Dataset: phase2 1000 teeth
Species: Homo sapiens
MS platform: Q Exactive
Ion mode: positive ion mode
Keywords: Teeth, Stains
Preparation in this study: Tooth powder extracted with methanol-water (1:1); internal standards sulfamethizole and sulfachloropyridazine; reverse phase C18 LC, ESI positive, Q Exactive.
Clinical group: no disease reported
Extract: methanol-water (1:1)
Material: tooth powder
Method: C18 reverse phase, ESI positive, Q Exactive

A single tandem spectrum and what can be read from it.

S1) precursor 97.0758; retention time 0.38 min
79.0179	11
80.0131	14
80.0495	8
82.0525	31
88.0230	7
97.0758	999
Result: C5H9N2+; most likely C5H8N2 as [M+H]+. No structure assigned. (p = 0.82).
Peaks: 80.0495 = C5H6N+ (loss of NH3); 97.0758 = precursor
Ranked candidates for C5H8N2 [M+H]+: 5-ethyl-1H-imidazole, CCc1cnc[nH]1 (6%); 2-ethyl-1H-imidazole, CCc1ncc[nH]1 (4%); none of these (90%)
